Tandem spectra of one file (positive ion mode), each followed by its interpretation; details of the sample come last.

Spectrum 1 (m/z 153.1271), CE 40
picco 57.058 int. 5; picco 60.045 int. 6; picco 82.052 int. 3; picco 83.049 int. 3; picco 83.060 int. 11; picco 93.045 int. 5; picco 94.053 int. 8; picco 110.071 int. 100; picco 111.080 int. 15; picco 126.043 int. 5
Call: Composition C10H17O+; not identified further. A better scan would help confirm this. The spectrum may be mixed. RT = 1037 s

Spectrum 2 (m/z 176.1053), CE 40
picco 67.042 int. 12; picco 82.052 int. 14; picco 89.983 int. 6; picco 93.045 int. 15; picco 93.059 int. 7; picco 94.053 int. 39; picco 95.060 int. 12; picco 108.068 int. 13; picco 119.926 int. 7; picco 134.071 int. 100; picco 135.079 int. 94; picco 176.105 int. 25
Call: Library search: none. No formula scored well. RT = 1038 s

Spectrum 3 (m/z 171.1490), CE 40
picco 55.054 int. 26 C4H7+ (C5H12N2O lost); picco 72.045 int. 100 C3H6NO+ (C6H13N lost); picco 89.071 int. 36 C3H9N2O+ (C6H10 lost); picco 95.127 int. 27; picco 128.029 int. 30; picco 171.149 int. 29 precursor
Call: C9H19N2O+; most likely C9H18N2O as [M+H]+. No structure assigned. Likely class: Organic carbonic acids and derivatives. Estimated probability 0.88. RT = 1039 s.
Ranked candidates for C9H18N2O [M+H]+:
  3-Cyclohexyl-1,1-dimethylurea, CN(C)C(=O)NC1CCCCC1, p=0.38
  N,N,4,4,6-pentamethyl-5,6-dihydro-1,3-oxazin-2-amine, CC1CC(C)(C)N=C(N(C)C)O1, p=0.04
  not listed, p=0.58

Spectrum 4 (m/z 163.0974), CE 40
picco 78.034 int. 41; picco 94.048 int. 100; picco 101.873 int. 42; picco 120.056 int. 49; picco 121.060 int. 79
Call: Ion formula probably C8H11N4+. Much of the strong signal is not assigned to this ion. The spectrum may be mixed. RT = 1039 s

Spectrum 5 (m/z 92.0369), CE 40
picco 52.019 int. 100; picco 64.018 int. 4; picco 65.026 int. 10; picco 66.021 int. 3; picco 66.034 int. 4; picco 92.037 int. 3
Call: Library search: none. No formula scored well. Precursor loses HCN to 65.026. RT = 1040 s

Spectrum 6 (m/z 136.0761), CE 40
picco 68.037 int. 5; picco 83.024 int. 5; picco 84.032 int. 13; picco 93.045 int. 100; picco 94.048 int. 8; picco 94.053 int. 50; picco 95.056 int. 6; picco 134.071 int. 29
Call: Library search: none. No formula scored well. The spectrum may be mixed. RT = 1040 s

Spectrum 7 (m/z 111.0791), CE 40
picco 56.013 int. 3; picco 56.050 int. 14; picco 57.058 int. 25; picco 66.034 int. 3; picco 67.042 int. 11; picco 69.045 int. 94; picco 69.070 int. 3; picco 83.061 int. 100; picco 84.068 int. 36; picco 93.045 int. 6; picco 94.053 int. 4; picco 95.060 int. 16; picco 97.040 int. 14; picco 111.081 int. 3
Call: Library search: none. No formula scored well. Precursor loses HCN to 84.068. The spectrum may be mixed. RT = 1040 s

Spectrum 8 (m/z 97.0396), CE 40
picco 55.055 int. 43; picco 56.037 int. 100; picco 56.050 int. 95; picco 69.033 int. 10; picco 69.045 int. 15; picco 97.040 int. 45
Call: Ion formula probably C4H5N2O+. RT = 1041 s

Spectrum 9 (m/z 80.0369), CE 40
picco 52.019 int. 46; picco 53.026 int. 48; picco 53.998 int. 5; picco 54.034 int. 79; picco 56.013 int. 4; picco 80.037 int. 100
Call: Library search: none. No formula scored well. Precursor loses HCN to 53.026. RT = 1042 s

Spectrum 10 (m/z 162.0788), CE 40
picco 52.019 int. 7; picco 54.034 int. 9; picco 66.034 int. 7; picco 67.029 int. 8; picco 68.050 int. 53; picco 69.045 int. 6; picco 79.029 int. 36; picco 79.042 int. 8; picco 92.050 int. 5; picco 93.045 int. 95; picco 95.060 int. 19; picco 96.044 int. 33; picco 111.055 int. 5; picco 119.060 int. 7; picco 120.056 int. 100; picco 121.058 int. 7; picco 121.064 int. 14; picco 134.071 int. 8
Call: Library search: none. No formula scored well. The spectrum may be mixed. RT = 1042 s

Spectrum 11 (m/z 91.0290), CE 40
picco 52.019 int. 51 C3H2N+ (C2HN lost); picco 64.018 int. 20 C4H2N+ (HCN lost); picco 76.969 int. 4; picco 91.029 int. 100 precursor
Call: Ion formula probably C5H3N2+. Estimated probability 0.68. RT = 1043 s

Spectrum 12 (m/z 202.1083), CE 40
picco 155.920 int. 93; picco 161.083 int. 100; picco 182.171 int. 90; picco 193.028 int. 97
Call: Composition C10H12N5+; not identified further. A better scan would help confirm this. Much of the strong signal is not assigned to this ion. RT = 1043 s

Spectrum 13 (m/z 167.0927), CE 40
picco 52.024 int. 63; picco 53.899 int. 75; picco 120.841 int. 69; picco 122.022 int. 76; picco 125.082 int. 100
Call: Ion formula probably C7H11N4O+. A better scan would help confirm this. Much of the strong signal is not assigned to this ion. RT = 1043 s

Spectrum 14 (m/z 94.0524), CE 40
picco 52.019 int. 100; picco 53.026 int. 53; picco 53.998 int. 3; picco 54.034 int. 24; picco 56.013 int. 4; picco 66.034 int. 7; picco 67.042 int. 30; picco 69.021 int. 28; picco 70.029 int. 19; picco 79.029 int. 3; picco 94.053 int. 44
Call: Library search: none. No formula scored well. Precursor loses HCN to 67.042. RT = 1046 s

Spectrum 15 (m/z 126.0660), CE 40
picco 67.042 int. 12; picco 75.998 int. 8; picco 84.056 int. 20 C3H6N3+ (C2H2O lost); picco 97.076 int. 11; picco 126.066 int. 100 precursor
Call: C5H8N3O+; most likely C5H7N3O as [M+H]+. No structure assigned. Estimated probability 0.89. RT = 1047 s

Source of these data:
Organism: Canis lupus familiaris
Mass spectrometer: Thermo Q Exactive Orbitrap
Sample: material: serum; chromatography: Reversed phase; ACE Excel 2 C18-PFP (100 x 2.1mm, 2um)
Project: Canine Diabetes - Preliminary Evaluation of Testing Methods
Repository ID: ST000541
